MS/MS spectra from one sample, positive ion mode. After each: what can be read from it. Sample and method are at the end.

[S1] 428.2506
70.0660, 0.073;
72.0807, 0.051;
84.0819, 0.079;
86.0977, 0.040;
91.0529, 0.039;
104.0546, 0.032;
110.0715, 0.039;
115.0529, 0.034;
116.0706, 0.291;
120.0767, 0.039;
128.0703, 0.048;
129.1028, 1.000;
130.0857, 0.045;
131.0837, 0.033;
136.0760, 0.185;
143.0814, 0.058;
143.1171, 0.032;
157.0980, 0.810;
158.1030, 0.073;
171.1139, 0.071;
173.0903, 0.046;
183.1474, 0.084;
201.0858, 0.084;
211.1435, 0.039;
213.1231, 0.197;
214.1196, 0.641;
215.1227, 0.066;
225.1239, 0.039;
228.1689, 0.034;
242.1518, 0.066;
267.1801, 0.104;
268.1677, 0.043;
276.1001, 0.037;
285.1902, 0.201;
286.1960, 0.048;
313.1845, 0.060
[M+H]+ of C19H33N5O6; a weak lead is CC(C)C(NC(=O)CN)C(=O)NCC(=O)NC(C(=O)N1CCCC1C(=O)O)C(C)C or something close to it. RT 177 s.
Candidates for C19H33N5O6 [M+H]+, with the chance of each: CC(C)C(NC(=O)CN)C(=O)NCC(=O)NC(C(=O)N1CCCC1C(=O)O)C(C)C, p=58% | none of these, p=42%
Peak assignments: 267.1801 = C12H27O6+ | 214.1196 = C9H16N3O3+ | 213.1231 = C10H17N2O3+ | 171.1139 = C8H15N2O2+ | 157.0980 = C7H13N2O2+ | 143.0814 = C6H11N2O2+ | 136.0760 = C8H10NO+ | 129.1028 = C6H13N2O+ | 128.0703 = C6H10NO2+ | 116.0706 = C5H10NO2+ | 84.0819 = C5H10N+ | 72.0807 = C4H10N+ | 70.0660 = C4H8N+

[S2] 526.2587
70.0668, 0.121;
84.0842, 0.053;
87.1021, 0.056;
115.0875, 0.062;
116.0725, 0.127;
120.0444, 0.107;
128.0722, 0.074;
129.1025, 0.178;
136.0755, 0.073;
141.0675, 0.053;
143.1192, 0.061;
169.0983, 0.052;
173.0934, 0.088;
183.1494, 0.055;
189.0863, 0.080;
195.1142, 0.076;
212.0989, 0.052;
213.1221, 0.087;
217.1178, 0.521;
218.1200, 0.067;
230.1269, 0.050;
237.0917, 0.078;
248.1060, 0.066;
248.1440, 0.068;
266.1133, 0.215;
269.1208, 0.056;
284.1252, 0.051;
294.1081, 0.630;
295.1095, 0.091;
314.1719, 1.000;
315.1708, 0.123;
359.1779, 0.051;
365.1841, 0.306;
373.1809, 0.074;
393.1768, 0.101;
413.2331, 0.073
Small ions: 129.1025 C6H13N2O+, 115.0875 C5H11N2O+. RT 180 s.

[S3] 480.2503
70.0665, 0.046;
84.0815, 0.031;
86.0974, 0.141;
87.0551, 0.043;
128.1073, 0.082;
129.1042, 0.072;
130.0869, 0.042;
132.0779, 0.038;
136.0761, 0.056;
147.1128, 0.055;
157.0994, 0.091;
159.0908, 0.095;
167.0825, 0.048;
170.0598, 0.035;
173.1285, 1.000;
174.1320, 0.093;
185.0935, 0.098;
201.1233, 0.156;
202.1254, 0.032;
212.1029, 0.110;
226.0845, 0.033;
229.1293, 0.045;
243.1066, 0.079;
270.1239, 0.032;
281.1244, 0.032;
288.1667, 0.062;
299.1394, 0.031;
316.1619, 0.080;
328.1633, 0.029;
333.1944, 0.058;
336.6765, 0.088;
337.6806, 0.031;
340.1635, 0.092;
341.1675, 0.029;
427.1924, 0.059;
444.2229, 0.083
Small ions: 147.1128 C6H15N2O2+, 136.0761 C8H10NO+, 128.1073 C7H14NO+, 86.0974 C5H12N+. RT 183 s.

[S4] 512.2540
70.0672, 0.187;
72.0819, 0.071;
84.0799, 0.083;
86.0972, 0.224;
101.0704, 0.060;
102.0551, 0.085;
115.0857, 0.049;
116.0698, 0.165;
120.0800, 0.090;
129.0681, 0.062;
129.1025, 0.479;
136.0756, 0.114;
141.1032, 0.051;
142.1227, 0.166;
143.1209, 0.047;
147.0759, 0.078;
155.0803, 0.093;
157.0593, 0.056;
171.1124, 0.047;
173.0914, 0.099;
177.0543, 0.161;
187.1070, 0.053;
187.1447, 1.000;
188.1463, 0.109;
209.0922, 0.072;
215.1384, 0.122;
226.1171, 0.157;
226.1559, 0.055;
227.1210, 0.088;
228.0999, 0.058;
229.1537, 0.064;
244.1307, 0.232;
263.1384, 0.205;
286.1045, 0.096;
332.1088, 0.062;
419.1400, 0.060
Small ions: 141.1032 C7H13N2O+, 129.1025 C6H13N2O+, 102.0551 C4H8NO2+, 86.0972 C5H12N+. Often a marker: 86.0972 (leucine or isoleucine immonium); isomers are possible. RT 185 s.

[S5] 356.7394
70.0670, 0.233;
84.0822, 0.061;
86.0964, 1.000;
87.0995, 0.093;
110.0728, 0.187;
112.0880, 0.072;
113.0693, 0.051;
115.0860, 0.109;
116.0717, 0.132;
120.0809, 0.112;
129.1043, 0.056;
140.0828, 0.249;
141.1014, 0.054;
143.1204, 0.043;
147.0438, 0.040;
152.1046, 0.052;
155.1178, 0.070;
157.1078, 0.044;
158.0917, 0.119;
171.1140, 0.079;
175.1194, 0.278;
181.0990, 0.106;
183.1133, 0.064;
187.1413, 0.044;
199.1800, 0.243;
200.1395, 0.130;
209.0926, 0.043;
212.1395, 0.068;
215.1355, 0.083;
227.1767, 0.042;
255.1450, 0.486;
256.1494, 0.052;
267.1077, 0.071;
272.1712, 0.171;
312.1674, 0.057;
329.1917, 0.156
Small ions: 120.0809 C8H10N+, 116.0717 C5H10NO2+, 86.0964 C5H12N+. Often a marker: 86.0964 (leucine or isoleucine immonium); isomers are possible. RT 191 s.

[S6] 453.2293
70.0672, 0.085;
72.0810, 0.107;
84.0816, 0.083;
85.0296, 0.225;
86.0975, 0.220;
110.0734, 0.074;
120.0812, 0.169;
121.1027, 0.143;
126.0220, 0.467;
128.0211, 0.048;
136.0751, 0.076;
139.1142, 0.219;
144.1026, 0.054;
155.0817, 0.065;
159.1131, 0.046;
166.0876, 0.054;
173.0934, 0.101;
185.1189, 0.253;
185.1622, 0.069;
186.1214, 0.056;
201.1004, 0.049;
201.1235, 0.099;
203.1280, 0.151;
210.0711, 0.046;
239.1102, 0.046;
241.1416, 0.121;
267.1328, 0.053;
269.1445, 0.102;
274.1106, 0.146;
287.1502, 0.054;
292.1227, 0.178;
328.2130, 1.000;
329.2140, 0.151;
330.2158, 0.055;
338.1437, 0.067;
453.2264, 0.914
Ion C19H37N2O8S+, likely [M+H]+ of C19H36N2O8S; structure open. RT 192 s.
Candidates for C19H36N2O8S [M+H]+, with the chance of each: C[N+](C)(C)CC(CC(=O)[O-])OC(=O)CCCCCCCCC(=O)NCCS(=O)(=O)O (in silico), p=21% | none of these, p=79%
Peak assignments: 453.2264 = precursor | 338.1437 = C17H24NO4S+ | 328.2130 = C17H30NO5+ | 292.1227 = C12H22NO5S+ | 287.1502 = C14H23O6+ | 274.1106 = C12H20NO4S+ | 269.1445 = C14H23NO2S+• | 239.1102 = C13H19O2S+ | 203.1280 = C10H19O4+ | 201.1235 = C9H17N2O3+ | 173.0934 = C7H13N2O3+ | 166.0876 = C9H12NO2+ | 159.1131 = C7H15N2O2+ | 155.0817 = C7H11N2O2+ | 144.1026 = C7H14NO2+ | 136.0751 = C8H10NO+ | 126.0220 = C2H8NO3S+ | 120.0812 = C8H10N+ | 86.0975 = C5H12N+ | 85.0296 = C4H5O2+ | 84.0816 = C5H10N+ | 72.0810 = C4H10N+

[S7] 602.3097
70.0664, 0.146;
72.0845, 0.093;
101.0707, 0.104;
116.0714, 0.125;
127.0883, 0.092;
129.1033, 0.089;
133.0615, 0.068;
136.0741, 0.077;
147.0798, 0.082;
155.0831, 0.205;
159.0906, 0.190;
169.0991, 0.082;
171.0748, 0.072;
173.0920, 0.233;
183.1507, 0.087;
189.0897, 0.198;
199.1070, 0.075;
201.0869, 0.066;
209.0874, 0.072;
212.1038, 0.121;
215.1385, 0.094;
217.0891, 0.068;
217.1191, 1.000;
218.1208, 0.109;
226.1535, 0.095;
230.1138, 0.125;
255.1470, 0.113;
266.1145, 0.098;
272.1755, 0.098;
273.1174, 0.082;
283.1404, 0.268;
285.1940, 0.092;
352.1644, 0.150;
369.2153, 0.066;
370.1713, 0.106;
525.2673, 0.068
Ion formula probably C28H48N3O9S+. This spectrum alone may not be enough to confirm it. RT 192 s.
Peak assignments: 352.1644 = C17H24N2O6+• | 283.1404 = C11H23O8+ | 272.1755 = C16H22N3O+ | 266.1145 = C12H16N3O4+ | 255.1470 = C13H21NO4+• | 230.1138 = C9H16N3O4+ | 217.1191 = C9H17N2O4+ | 212.1038 = C9H14N3O3+ | 201.0869 = C8H13N2O4+ | 189.0897 = C10H11N3O+• | 183.1507 = C10H19N2O+ | 173.0920 = C7H13N2O3+ | 133.0615 = C4H9N2O3+ | 129.1033 = C6H13N2O+ | 116.0714 = C5H10NO2+ | 101.0707 = C4H9N2O+

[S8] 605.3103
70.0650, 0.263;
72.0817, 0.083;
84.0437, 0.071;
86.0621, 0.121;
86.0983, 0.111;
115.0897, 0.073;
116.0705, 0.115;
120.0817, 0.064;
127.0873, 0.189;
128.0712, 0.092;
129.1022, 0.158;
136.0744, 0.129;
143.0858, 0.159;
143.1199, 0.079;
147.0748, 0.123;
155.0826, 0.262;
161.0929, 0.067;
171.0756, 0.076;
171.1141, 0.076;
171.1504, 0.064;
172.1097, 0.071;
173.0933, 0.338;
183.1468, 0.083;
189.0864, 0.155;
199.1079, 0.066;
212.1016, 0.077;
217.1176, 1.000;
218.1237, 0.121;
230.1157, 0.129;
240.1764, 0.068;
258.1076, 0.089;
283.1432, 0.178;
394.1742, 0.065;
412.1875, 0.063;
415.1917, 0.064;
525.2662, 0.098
Small ions: 171.1504 C9H19N2O+, 161.0929 C6H13N2O3+, 143.0858 C11H11+, 128.0712 C6H10NO2+, 127.0873 C6H11N2O+, 120.0817 C8H10N+, 116.0705 C5H10NO2+, 72.0817 C4H10N+, 70.0650 C4H8N+. Often a marker: 70.0650 (proline immonium); isomers are possible. RT 193 s.

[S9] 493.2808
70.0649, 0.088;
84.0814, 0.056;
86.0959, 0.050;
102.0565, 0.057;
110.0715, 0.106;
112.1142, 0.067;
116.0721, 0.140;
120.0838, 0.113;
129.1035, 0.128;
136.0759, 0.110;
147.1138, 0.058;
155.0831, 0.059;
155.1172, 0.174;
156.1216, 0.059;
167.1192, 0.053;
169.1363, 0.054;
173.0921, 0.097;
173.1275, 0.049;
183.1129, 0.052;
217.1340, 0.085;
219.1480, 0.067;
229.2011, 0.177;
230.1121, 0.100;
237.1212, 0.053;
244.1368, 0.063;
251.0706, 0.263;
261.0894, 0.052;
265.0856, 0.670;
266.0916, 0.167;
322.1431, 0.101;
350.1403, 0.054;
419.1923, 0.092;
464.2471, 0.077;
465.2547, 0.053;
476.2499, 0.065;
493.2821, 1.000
[M+H]+ of C28H36N4O4; a weak lead is O=C1C2c3cc(ccc3OC2c2ccc(O)cc2)C2CC(O)=NCCCN1CCCCNCCCN2 or something close to it. A better scan would help confirm this. RT 193 s.
Candidates for C28H36N4O4 [M+H]+, with the chance of each: O=C1C2c3cc(ccc3OC2c2ccc(O)cc2)C2CC(O)=NCCCN1CCCCNCCCN2, p=28% | O=C1CC2NCCCNCCCCN(CCCN1)C(=O)C=Cc1ccc(O)c(c1)Oc1ccc2cc1, p=10% | O=C1CC2NCCCNCCCCN(CCCN1)C(=O)C1c3c(cccc32)OC1c1ccc(O)cc1, p=9% | O=C1CC2NCCCCNCCCN(CCCN1)C(=O)C1c3cc2ccc3OC1c1ccc(O)cc1, p=5% | none of these, p=48%
Peak assignments: 493.2821 = precursor | 350.1403 = C21H20NO4+ | 322.1431 = C18H18N4O2+• | 251.0706 = C16H11O3+ | 217.1340 = C13H17N2O+ | 183.1129 = C9H15N2O2+ | 173.0921 = C7H13N2O3+ | 167.1192 = C9H15N2O+ | 147.1138 = C6H15N2O2+ | 136.0759 = C8H10NO+ | 129.1035 = C6H13N2O+ | 110.0715 = C5H8N3+ | 86.0959 = C5H12N+ | 84.0814 = C5H10N+ | 70.0649 = C4H8N+

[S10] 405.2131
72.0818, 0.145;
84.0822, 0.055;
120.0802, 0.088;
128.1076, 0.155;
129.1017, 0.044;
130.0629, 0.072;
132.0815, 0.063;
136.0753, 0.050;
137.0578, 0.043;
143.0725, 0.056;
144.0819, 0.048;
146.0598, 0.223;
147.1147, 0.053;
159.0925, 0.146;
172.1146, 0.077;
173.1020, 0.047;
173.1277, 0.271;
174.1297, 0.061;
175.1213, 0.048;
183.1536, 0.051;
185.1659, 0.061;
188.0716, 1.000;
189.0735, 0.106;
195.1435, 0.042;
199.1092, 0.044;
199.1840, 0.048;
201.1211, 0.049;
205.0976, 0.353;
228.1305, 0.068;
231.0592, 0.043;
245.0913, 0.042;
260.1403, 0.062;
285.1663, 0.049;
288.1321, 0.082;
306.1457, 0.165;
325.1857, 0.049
[M+H]+ of C20H28N4O5; probably CC(C)C(N)C(=O)NC(C(=O)NC(Cc1c[nH]c2ccccc12)C(=O)O)C(C)O or a near isomer. Class: Polypeptides. RT 195 s.
Candidates for C20H28N4O5 [M+H]+, with the chance of each: CC(C)C(N)C(=O)NC(C(=O)NC(Cc1c[nH]c2ccccc12)C(=O)O)C(C)O, p=71% | none of these, p=29%
Peak assignments: 306.1457 = C15H20N3O4+ (loss of C5H9NO) | 260.1403 = C14H18N3O2+ | 205.0976 = C11H13N2O2+ | 199.1092 = C9H15N2O3+ | 188.0716 = C11H10NO2+ | 185.1659 = C10H21N2O+ | 159.0925 = C10H11N2+ | 146.0598 = C9H8NO+ | 144.0819 = C10H10N+ | 136.0753 = C8H10NO+ | 132.0815 = C9H10N+ | 129.1017 = C6H13N2O+ | 128.1076 = C7H14NO+ | 120.0802 = C8H10N+ | 72.0818 = C4H10N+

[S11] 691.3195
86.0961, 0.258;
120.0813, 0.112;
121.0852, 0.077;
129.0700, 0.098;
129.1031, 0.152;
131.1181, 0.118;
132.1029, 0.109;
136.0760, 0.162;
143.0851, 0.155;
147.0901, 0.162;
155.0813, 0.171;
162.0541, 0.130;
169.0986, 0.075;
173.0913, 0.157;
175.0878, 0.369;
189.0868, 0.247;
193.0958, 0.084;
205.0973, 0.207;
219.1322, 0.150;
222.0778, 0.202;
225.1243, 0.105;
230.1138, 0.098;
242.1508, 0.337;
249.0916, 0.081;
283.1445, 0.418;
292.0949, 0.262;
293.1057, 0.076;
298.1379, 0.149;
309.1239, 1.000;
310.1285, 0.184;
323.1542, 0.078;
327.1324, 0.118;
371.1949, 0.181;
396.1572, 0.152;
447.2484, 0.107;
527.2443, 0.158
Ion formula probably C33H47N4O12+. A better scan would help confirm this. RT 199 s.
Peak assignments: 527.2443 = C31H33N3O5+• | 396.1572 = C21H22N3O5+ | 323.1542 = C23H19N2+ | 309.1239 = C18H17N2O3+ | 283.1445 = C17H19N2O2+ | 249.0916 = C17H13O2+ | 242.1508 = C11H20N3O3+ | 230.1138 = C9H16N3O4+ | 225.1243 = C11H17N2O3+ | 222.0778 = C11H12NO4+ | 205.0973 = C11H13N2O2+ | 189.0868 = C7H13N2O4+ | 175.0878 = C10H11N2O+ | 169.0986 = C8H13N2O2+ | 162.0541 = C7H6N4O+• | 155.0813 = C7H11N2O2+ | 143.0851 = C11H11+ | 136.0760 = C8H10NO+ | 132.1029 = C6H14NO2+ | 131.1181 = C6H15N2O+ | 129.1031 = C6H13N2O+ | 129.0700 = C10H9+ | 120.0813 = C8H10N+ | 86.0961 = C5H12N+

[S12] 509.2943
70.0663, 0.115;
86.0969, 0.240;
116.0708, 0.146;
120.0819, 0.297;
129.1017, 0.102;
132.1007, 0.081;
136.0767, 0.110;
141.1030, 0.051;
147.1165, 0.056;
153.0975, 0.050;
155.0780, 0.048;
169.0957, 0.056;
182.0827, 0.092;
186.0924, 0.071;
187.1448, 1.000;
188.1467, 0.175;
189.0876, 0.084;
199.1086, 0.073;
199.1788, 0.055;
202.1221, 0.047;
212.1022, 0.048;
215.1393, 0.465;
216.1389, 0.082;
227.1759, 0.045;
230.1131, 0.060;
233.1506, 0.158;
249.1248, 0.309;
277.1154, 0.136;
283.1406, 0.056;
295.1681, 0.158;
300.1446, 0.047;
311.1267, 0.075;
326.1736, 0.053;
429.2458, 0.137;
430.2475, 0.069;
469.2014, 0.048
Ion C25H41N4O7+, likely [M+H]+ of C25H40N4O7; structure open. RT 199 s.
Peak assignments: 300.1446 = C14H22NO6+ | 283.1406 = C12H19N4O4+ | 277.1154 = C9H17N4O6+ | 249.1248 = C13H17N2O3+ | 233.1506 = C10H21N2O4+ | 230.1131 = C9H16N3O4+ | 227.1759 = C12H23N2O2+ | 216.1389 = C14H18NO+ | 215.1393 = C10H19N2O3+ | 199.1086 = C9H15N2O3+ | 189.0876 = C7H13N2O4+ | 187.1448 = C9H19N2O2+ | 186.0924 = C12H12NO+ | 182.0827 = C9H12NO3+ | 147.1165 = C11H15+ | 141.1030 = C7H13N2O+ | 136.0767 = C8H10NO+ | 129.1017 = C6H13N2O+ | 120.0819 = C8H10N+ | 116.0708 = C5H10NO2+ | 86.0969 = C5H12N+ | 70.0663 = C4H8N+

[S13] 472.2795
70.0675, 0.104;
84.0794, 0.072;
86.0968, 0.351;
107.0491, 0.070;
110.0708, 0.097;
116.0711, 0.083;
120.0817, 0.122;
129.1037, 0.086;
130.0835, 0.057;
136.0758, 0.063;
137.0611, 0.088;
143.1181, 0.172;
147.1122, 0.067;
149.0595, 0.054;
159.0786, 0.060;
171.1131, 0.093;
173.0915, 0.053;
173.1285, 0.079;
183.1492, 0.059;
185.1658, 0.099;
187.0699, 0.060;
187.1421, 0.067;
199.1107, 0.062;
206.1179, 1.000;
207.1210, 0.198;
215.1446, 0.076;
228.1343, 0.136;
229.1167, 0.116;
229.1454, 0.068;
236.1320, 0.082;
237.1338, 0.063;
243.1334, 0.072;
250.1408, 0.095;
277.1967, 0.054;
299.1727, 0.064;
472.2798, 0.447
Ion C26H38N3O5+, likely [M+H]+ of C26H37N3O5; structure open. A better scan would help confirm this. RT 201 s.
Candidates for C26H37N3O5 [M+H]+, with the chance of each: COc1cc(CCC(=O)NCCCCNCCCNC(=O)CCc2ccc(O)cc2)ccc1O (in silico), p=13% | none of these, p=87%
Peak assignments: 472.2798 = precursor | 277.1967 = C21H25+ | 250.1408 = C9H20N3O5+ | 228.1343 = C10H18N3O3+ | 215.1446 = C15H19O+ | 206.1179 = C12H16NO2+ | 185.1658 = C10H21N2O+ | 183.1492 = C10H19N2O+ | 173.1285 = C8H17N2O2+ | 171.1131 = C8H15N2O2+ | 149.0595 = C9H9O2+ | 143.1181 = C7H15N2O+ | 137.0611 = C8H9O2+ | 136.0758 = C8H10NO+ | 120.0817 = C8H10N+ | 116.0711 = C5H10NO2+ | 110.0708 = C5H8N3+ | 107.0491 = C7H7O+ | 86.0968 = C5H12N+

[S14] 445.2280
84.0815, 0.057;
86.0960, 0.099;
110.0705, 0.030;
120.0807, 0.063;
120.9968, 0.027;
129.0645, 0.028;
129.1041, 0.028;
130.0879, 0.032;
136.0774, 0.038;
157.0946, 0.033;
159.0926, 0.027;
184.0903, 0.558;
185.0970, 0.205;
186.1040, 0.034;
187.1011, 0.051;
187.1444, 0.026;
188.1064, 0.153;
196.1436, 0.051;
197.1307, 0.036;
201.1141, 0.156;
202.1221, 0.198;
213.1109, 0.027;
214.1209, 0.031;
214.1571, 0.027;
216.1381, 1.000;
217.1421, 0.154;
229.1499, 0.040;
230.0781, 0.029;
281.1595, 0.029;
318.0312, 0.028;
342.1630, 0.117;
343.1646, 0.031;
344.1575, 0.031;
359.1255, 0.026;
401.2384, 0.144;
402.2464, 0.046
Precursor loses CO2 to 401.2384. Small ions: 120.0807 C8H10N+, 86.0960 C5H12N+, 84.0815 C5H10N+. RT 204 s.

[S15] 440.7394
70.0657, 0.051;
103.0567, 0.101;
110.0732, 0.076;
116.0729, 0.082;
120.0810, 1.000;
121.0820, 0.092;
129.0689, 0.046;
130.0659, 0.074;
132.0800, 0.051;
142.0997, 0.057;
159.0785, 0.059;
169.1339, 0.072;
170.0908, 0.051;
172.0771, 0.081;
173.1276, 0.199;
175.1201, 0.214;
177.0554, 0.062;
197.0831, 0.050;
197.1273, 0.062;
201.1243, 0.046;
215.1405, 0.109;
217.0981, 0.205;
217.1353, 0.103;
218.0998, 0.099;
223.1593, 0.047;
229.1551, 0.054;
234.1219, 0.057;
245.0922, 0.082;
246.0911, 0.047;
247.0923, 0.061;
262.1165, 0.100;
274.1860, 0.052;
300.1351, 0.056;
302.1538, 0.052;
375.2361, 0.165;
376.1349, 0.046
Small ions: 169.1339 C9H17N2O+, 130.0659 C9H8N+, 120.0810 C8H10N+, 70.0657 C4H8N+. Often a marker: 120.0810 (phenylalanine immonium); isomers are possible. RT 211 s.

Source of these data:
Sample origin: Acinonyx jubatus
Acquired on: maXis
Treatment: beef-only diet
Material: feces
Extract: 50% methanol
Method: C18 UHPLC, maXis Q-TOF, positive mode
Project: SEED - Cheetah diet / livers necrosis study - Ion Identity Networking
